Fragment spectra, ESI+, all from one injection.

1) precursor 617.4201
55.0551,42.7[C4H7+] 67.0551,24.6[C5H7+] 81.0706,27.5[C6H9+] 83.0863,50.2[C6H11+] 91.0549,24.1[C7H7+] 93.0706,40.8[C7H9+] 95.0862,28.7[C7H11+] 105.0704,48.1[C8H9+] 107.0861,39.9[C8H11+] 119.0859,45.9[C9H11+] 121.1011,25.1[C9H13+] 131.0856,29.0[C10H11+] 133.1014,28.8[C10H13+] 145.1012,31.5[C11H13+] 165.0911,42.0[C10H13O2+] 181.1224,24.3[C11H17O2+] 221.1538,100.0[C14H21O2+] 617.4191,47.9[precursor].
ID: Best ion formula, uncertain: C40H57O5+. Collision energy 27.5.

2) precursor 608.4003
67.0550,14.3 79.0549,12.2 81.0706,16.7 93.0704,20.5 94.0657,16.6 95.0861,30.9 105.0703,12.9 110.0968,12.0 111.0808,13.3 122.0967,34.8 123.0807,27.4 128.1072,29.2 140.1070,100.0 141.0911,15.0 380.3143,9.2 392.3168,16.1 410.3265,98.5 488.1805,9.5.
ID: Small ions: 141.0911 C8H13O2+, 140.1070 C8H14NO+, 128.1072 C7H14NO+, 123.0807 C8H11O+, 122.0967 C8H12N+, 111.0808 C7H11O+, 110.0968 C7H12N+, 105.0703 C8H9+, 95.0861 C7H11+, 94.0657 C6H8N+, 93.0704 C7H9+. No confident formula. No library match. Collision energy 27.5.

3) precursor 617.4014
55.0550,1.7[C4H7+] 67.0552,4.7[C5H7+] 79.0548,2.7[C6H7+] 81.0706,5.7[C6H9+] 83.0861,1.6[C6H11+] 91.0549,2.5[C7H7+] 93.0705,4.0[C7H9+] 95.0862,4.3[C7H11+] 105.0705,3.2[C8H9+] 107.0860,2.9[C8H11+] 119.0857,3.3[C9H11+] 121.1014,2.1[C9H13+] 131.0859,1.5[C10H11+] 133.1012,2.0[C10H13+] 221.1534,3.3[C14H21O2+] 283.1516,11.7[C13H24NaO5+] 339.1776,4.8[C16H28NaO6+] 617.4024,100.0[precursor].
ID: C34H58NaO8+; most likely C34H58O8 as [M+Na]+. No structure assigned. Collision energy 27.5.

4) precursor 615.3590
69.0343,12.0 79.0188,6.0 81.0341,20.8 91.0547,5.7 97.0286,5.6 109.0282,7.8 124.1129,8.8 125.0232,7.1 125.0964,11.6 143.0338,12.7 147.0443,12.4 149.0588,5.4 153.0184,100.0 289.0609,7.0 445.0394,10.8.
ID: Small ions: 143.0338 C6H7O4+, 125.0964 C8H13O+, 125.0232 C6H5O3+, 109.0282 C6H5O2+, 97.0286 C5H5O2+, 91.0547 C7H7+. No confident formula. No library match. Collision energy 27.5.

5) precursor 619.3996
55.0552,12.9[C4H7+] 67.0551,17.3[C5H7+] 79.0548,15.0[C6H7+] 81.0706,27.0[C6H9+] 91.0549,17.0[C7H7+] 93.0705,18.3[C7H9+] 95.0863,34.6[C7H11+] 105.0700,19.0[C8H9+] 107.0860,22.2[C8H11+] 109.1015,11.5[C8H13+] 119.0496,30.7[C8H7O+] 119.0859,15.8[C9H11+] 121.1014,17.6[C9H13+] 133.1015,12.6[C10H13+] 147.0440,100.0[C9H7O2+] 153.0185,37.8[C7H5O4+] 165.0549,17.5[C9H9O3+] 203.1798,15.4[C15H23+].
ID: C39H55O6+; most likely C39H54O6 as [M+H]+. No structure assigned. Collision energy 27.5.
Candidates for C39H54O6 [M+H]+, with the chance of each: 3-O-cis-Coumaroylmaslinic acid, CC1(C)CCC2(C(=O)O)CCC3(C)C(=CCC4C5(C)CC(O)C(OC(=O)C=Cc6ccc(O)cc6)C(C)(C)C5CCC43C)C2C1: 11%; CC1CCC2(C(=O)O)CCC3(C)C(=CCC4C5(C)CC(O)C(OC(=O)C=Cc6ccc(O)cc6)C(C)(C)C5CCC43C)C2C1C: 7%; coumaroylhederagenin, CC1(C)CCC2(C(=O)O)CCC3(C)C(=CCC4C5(C)CCC(O)C(C)(COC(=O)C=Cc6ccc(O)cc6)C5CCC43C)C2C1: 3%; other: 79%

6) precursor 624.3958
67.0551,20.6[C5H7+] 79.0551,14.2[C6H7+] 81.0706,18.0[C6H9+] 93.0705,27.5[C7H9+] 94.0657,18.6[C6H8N+] 95.0861,26.3[C7H11+] 105.0704,14.4[C8H9+] 111.0808,15.9[C7H11O+] 122.0967,33.5[C8H12N+] 123.0808,28.7[C8H11O+] 128.1072,29.1[C7H14NO+] 140.1071,100.0[C8H14NO+] 141.0911,19.5[C8H13O2+] 158.1176,8.7[C8H16NO2+] 283.0608,11.4[C16H11O5+] 408.3108,58.2 426.3217,67.5[C24H44NO5+] 444.3338,10.2[C24H46NO6+].
ID: Best ion formula, uncertain: C30H58NO12+. Collision energy 27.5.

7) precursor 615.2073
127.0392,100.0[C6H7O3+] 133.0285,2.5 137.0598,21.7[C8H9O2+] 145.0282,2.1 149.0600,2.7 161.0599,7.3[C10H9O2+] 175.0751,2.1 177.0548,4.1[C10H9O3+] 179.0704,12.5[C10H11O3+] 203.0702,15.0[C12H11O3+] 285.1125,2.5.
ID: Best ion formula, uncertain: C31H35O13+. Collision energy 27.5.

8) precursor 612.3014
83.0498,27.8[C5H7O+] 86.0607,73.4 96.0814,24.5 98.0970,31.3 111.0445,36.5[C6H7O2+] 116.1074,72.3 127.0392,100.0[C6H7O3+] 190.0500,22.4[C10H8NO3+] 226.1436,48.7[C12H20NO3+] 325.1177,21.7 326.1211,25.9 352.1761,31.6[C18H26NO6+] 388.1970,47.5[C18H30NO8+] 399.1548,26.4 400.1627,21.8 459.1744,67.8[C20H29NO11+•] 486.2695,45.9[C24H40NO9+] 514.2286,40.1[C24H36NO11+].
ID: Best ion formula, uncertain: C30H46NO12+. Collision energy 27.5.

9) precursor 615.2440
111.0446,13.9[C6H7O2+] 129.0701,15.1[C10H9+] 137.0598,26.3[C8H9O2+] 151.0394,14.3[C8H7O3+] 153.0187,14.0[C7H5O4+] 153.0547,31.3[C8H9O3+] 167.0704,15.3[C9H11O3+] 175.0757,14.0[C11H11O2+] 181.0498,45.8[C9H9O4+] 189.0910,22.4[C12H13O2+] 217.0855,14.2[C13H13O3+] 253.0863,17.4[C16H13O3+] 327.1224,30.8[C19H19O5+] 329.1382,30.7[C19H21O5+] 339.1225,15.5[C20H19O5+] 357.1333,17.1[C20H21O6+] 359.1491,100.0[C20H23O6+] 371.1488,46.4[C21H23O6+].
ID: Best ion formula, uncertain: C32H39O12+. Collision energy 27.5.

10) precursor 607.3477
55.0552,24.0[C4H7+] 67.0551,66.8[C5H7+] 69.0707,21.6[C5H9+] 79.0550,50.4[C6H7+] 81.0342,68.9[C5H5O+] 81.0706,90.2[C6H9+] 83.0862,17.7[C6H11+] 91.0548,36.3[C7H7+] 93.0705,61.5[C7H9+] 95.0861,24.2[C7H11+] 105.0703,20.8[C8H9+] 107.0860,31.5[C8H11+] 121.1014,16.9[C9H13+] 131.0857,15.4[C10H11+] 149.1327,21.2[C11H17+] 159.1172,16.7[C12H15+] 195.1380,20.8[C12H19O2+] 607.3480,100.0[precursor].
ID: Best ion formula, uncertain: C33H51O10+. Collision energy 27.5.

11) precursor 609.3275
55.0551,23.4[C4H7+] 67.0551,51.9[C5H7+] 79.0549,55.3[C6H7+] 81.0342,100.0[C5H5O+] 81.0706,39.1[C6H9+] 83.0498,23.3[C5H7O+] 91.0548,45.4[C7H7+] 93.0705,52.6[C7H9+] 95.0497,27.1[C6H7O+] 97.0290,21.1[C5H5O2+] 105.0702,26.4[C8H9+] 107.0860,32.6[C8H11+] 135.1171,30.6[C10H15+] 193.1227,31.5[C12H17O2+] 211.1330,47.2[C12H19O3+] 447.2757,22.4[C26H39O6+] 488.1821,43.4 609.3271,83.2[precursor].
ID: Best ion formula, uncertain: C32H49O11+. Collision energy 27.5.

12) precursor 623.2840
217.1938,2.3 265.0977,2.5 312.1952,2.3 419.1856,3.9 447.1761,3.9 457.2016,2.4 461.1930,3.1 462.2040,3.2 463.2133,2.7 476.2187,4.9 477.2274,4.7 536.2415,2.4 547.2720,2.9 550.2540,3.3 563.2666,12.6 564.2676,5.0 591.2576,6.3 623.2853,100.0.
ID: Precursor loses CH4O to 591.2576, C6H10O4 to 477.2274. No confident formula. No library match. Collision energy 27.5.

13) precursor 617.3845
91.0548,17.2[C7H7+] 93.0705,15.3[C7H9+] 95.0860,22.1[C7H11+] 105.0703,30.1[C8H9+] 107.0860,26.3[C8H11+] 119.0495,28.0[C8H7O+] 119.0858,24.3[C9H11+] 121.1015,15.9[C9H13+] 133.1014,16.4[C10H13+] 145.1013,24.8[C11H13+] 147.0442,100.0[C9H7O2+] 149.1325,12.6[C11H17+] 159.1170,13.5[C12H15+] 165.0548,25.9[C9H9O3+] 201.1637,21.7[C15H21+] 389.3206,17.8[C29H41+] 407.3318,15.1[C29H43O+] 435.3258,33.8[C30H43O2+].
ID: C39H53O6+; most likely C39H52O6 as [M+H]+. No structure assigned. Collision energy 27.5.

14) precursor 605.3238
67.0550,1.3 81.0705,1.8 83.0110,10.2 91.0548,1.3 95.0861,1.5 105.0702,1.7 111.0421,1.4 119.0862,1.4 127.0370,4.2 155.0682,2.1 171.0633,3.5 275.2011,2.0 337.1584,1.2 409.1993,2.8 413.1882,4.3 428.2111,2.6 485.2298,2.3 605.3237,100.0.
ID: Small ions: 119.0862 C9H11+, 105.0702 C8H9+, 95.0861 C7H11+, 91.0548 C7H7+. No confident formula. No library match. Collision energy 27.5.

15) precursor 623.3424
55.0551,42.3[C4H7+] 67.0551,59.5[C5H7+] 69.0343,30.4[C4H5O+] 79.0549,59.0[C6H7+] 81.0342,100.0[C5H5O+] 81.0706,85.3[C6H9+] 83.0862,29.4[C6H11+] 85.0291,31.8[C4H5O2+] 91.0548,56.9[C7H7+] 93.0705,51.4[C7H9+] 95.0498,38.1[C6H7O+] 95.0860,31.5[C7H11+] 105.0704,52.6[C8H9+] 107.0860,31.8[C8H11+] 193.1227,36.3[C12H17O2+] 211.1329,52.7[C12H19O3+] 461.2899,40.6[C27H41O6+] 623.3422,88.8[precursor].
ID: Best ion formula, uncertain: C33H51O11+. Collision energy 27.5.

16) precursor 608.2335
81.0342,4.1[C5H5O+] 85.0290,2.7 91.0548,9.3[C7H7+] 119.0495,22.5[C8H7O+] 124.1123,70.6[C8H14N+] 147.0441,100.0[C9H7O2+] 152.1070,19.0[C9H14NO+] 164.1072,12.0[C10H14NO+] 165.0554,3.3 180.1021,2.9 218.1174,6.0[C13H16NO2+] 240.1234,2.9 246.1134,4.5[C14H16NO3+] 264.1232,35.0[C14H18NO4+] 282.1335,24.7[C14H20NO5+] 291.0865,3.5 300.1443,40.4[C14H22NO6+] 309.0973,4.7[C15H17O7+].
ID: Best ion formula, uncertain: C29H38NO13+. Collision energy 27.5.

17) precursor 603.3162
55.0551,37.7[C4H7+] 67.0551,50.1[C5H7+] 79.0550,51.9[C6H7+] 81.0342,81.2[C5H5O+] 81.0706,51.8[C6H9+] 85.0290,38.2[C4H5O2+] 91.0548,58.2[C7H7+] 93.0705,39.4[C7H9+] 95.0497,63.9[C6H7O+] 105.0703,49.1[C8H9+] 119.0857,31.9[C9H11+] 173.0600,32.6[C11H9O2+] 189.0549,35.4[C11H9O3+] 193.1225,44.3[C12H17O2+] 211.1326,43.4[C12H19O3+] 301.1434,100.0[C18H21O4+] 585.3069,88.6[C33H45O9+] 603.3169,99.0[precursor].
ID: Best ion formula, uncertain: C33H47O10+. Collision energy 27.5.

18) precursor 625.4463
55.0187,51.1[C3H3O+] 67.0551,77.5[C5H7+] 69.0707,91.0[C5H9+] 79.0550,60.5[C6H7+] 81.0706,87.3[C6H9+] 91.0548,77.7[C7H7+] 93.0704,56.0[C7H9+] 95.0861,60.7[C7H11+] 97.0653,56.7[C6H9O+] 105.0703,88.1[C8H9+] 107.0859,40.0[C8H11+] 119.0858,63.2[C9H11+] 131.0856,55.3[C10H11+] 133.1013,50.3[C10H13+] 145.1013,44.6[C11H13+] 275.2008,54.8[C18H27O2+] 607.4351,73.0[C39H59O5+] 625.4469,100.0[precursor].
ID: Best ion formula, uncertain: C39H61O6+. Collision energy 27.5.

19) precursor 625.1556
89.0391,3.0 117.0338,7.6[C8H5O+] 135.0441,2.2 145.0284,20.2[C9H5O2+] 149.0600,2.3 153.0183,7.3[C7H5O4+] 177.0547,43.6[C10H9O3+] 287.0550,100.0[C15H11O6+] 321.0969,3.4.
ID: Tentatively COc1cc(C=CC(=O)OCC2OC(Oc3cc(O)c4c(=O)cc(-c5ccc(O)c(O)c5)oc4c3)C(O)C(O)C2O)ccc1O or a related isomer (C31H28O14, [M+H]+). Collision energy 27.5.
Candidates for C31H28O14 [M+H]+, with the chance of each: COc1cc(C=CC(=O)OCC2OC(Oc3cc(O)c4c(=O)cc(-c5ccc(O)c(O)c5)oc4c3)C(O)C(O)C2O)ccc1O: 11%; other: 89%

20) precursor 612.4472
55.0552,36.1[C4H7+] 67.0550,88.3[C5H7+] 79.0549,60.4[C6H7+] 81.0342,97.5[C5H5O+] 81.0706,91.4[C6H9+] 91.0545,52.7[C7H7+] 93.0705,65.3[C7H9+] 95.0496,29.2[C6H7O+] 95.0861,69.5[C7H11+] 105.0703,44.8[C8H9+] 107.0860,39.5[C8H11+] 119.0859,41.7[C9H11+] 121.1013,29.7[C9H13+] 131.0859,36.9[C10H11+] 133.1013,31.9[C10H13+] 267.1593,100.0[C15H23O4+] 335.2581,88.1[C21H35O3+] 527.3730,45.5[C33H51O5+].
ID: C34H62NO8+; most likely C34H58O8 as [M+NH4]+. No structure assigned. Collision energy 27.5.

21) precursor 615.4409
81.0706,32.0[C6H9+] 91.0548,42.5[C7H7+] 93.0705,56.1[C7H9+] 95.0861,43.9[C7H11+] 105.0703,57.7[C8H9+] 107.0860,38.3[C8H11+] 119.0858,77.1[C9H11+] 121.1014,32.1[C9H13+] 123.0807,39.2[C8H11O+] 131.0858,31.4[C10H11+] 133.1014,53.8[C10H13+] 145.1012,37.1[C11H13+] 151.0756,39.5[C9H11O2+] 157.1015,25.1[C12H13+] 159.1171,24.7[C12H15+] 165.0914,34.5[C10H13O2+] 221.1536,89.8[C14H21O2+] 615.4413,100.0[precursor].
ID: Best ion formula, uncertain: C41H59O4+. Collision energy 27.5.

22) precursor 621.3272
55.0552,22.5[C4H7+] 67.0551,35.5[C5H7+] 79.0550,32.9[C6H7+] 81.0342,100.0[C5H5O+] 81.0706,37.2[C6H9+] 83.0862,21.5[C6H11+] 85.0291,20.6[C4H5O2+] 91.0549,39.4[C7H7+] 93.0705,22.4[C7H9+] 95.0497,33.5[C6H7O+] 105.0704,31.5[C8H9+] 109.0288,24.4[C6H5O2+] 119.0858,21.1[C9H11+] 127.0392,22.3[C6H7O3+] 147.0442,24.4[C9H7O2+] 193.1225,39.1[C12H17O2+] 211.1328,38.6[C12H19O3+] 621.3287,50.6[precursor].
ID: Best ion formula, uncertain: C33H49O11+. Collision energy 27.5.

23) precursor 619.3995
91.0548,15.5[C7H7+] 93.0706,15.6[C7H9+] 95.0862,30.1[C7H11+] 105.0704,15.7[C8H9+] 107.0496,20.3[C7H7O+] 107.0860,26.9[C8H11+] 109.1014,15.5[C8H13+] 119.0494,23.3[C8H7O+] 119.0859,25.9[C9H11+] 121.1016,20.6[C9H13+] 133.1016,21.4[C10H13+] 147.0442,100.0[C9H7O2+] 165.0550,31.3[C9H9O3+] 189.1636,23.1[C14H21+] 201.1638,18.8[C15H21+] 203.1798,29.3[C15H23+] 215.1796,23.1[C16H23+] 437.3416,27.3[C30H45O2+].
ID: Tentatively 3-O-cis-Coumaroylmaslinic acid, CC1(C)CCC2(C(=O)O)CCC3(C)C(=CCC4C5(C)CC(O)C(OC(=O)C=Cc6ccc(O)cc6)C(C)(C)C5CCC43C)C2C1 or a related isomer (C39H54O6, [M+H]+). Collision energy 27.5.
Candidates for C39H54O6 [M+H]+, with the chance of each: 3-O-cis-Coumaroylmaslinic acid, CC1(C)CCC2(C(=O)O)CCC3(C)C(=CCC4C5(C)CC(O)C(OC(=O)C=Cc6ccc(O)cc6)C(C)(C)C5CCC43C)C2C1: 12%; CC1CCC2(C(=O)O)CCC3(C)C(=CCC4C5(C)CC(O)C(OC(=O)C=Cc6ccc(O)cc6)C(C)(C)C5CCC43C)C2C1C: 7%; coumaroylhederagenin, CC1(C)CCC2(C(=O)O)CCC3(C)C(=CCC4C5(C)CCC(O)C(C)(COC(=O)C=Cc6ccc(O)cc6)C5CCC43C)C2C1: 3%; other: 78%

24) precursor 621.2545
67.0550,11.0[C5H7+] 71.0500,9.1[C4H7O+] 81.0343,9.1[C5H5O+] 81.0706,8.2[C6H9+] 85.0654,13.0[C5H9O+] 91.0548,18.2[C7H7+] 105.0704,8.6[C8H9+] 109.0288,11.2[C6H5O2+] 109.1015,9.9[C8H13+] 119.0494,21.0[C8H7O+] 127.0392,82.1[C6H7O3+] 133.1013,19.8[C10H13+] 147.0441,100.0[C9H7O2+] 151.1119,17.2[C10H15O+] 169.1225,13.4[C10H17O2+] 187.1331,12.7[C10H19O3+] 287.0550,7.6[C15H11O6+] 295.1539,7.9[C16H23O5+].
ID: Best ion formula, uncertain: C31H41O13+. Collision energy 27.5.

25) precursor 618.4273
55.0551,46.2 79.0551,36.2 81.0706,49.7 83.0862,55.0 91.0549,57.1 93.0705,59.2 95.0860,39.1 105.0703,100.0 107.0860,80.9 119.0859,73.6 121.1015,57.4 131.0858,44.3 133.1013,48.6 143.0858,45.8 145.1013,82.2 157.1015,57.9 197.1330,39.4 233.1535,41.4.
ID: Small ions: 157.1015 C12H13+, 145.1013 C11H13+, 143.0858 C11H11+, 133.1013 C10H13+, 131.0858 C10H11+, 121.1015 C9H13+, 119.0859 C9H11+, 107.0860 C8H11+, 105.0703 C8H9+, 95.0860 C7H11+, 93.0705 C7H9+. No confident formula. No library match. Collision energy 27.5.

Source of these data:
Organism listed for the study: Punica granatum
Mass spectrometer: Q Exactive
Study: Reference metabolome of Punica granatum, several tissues, redundant spectra removed
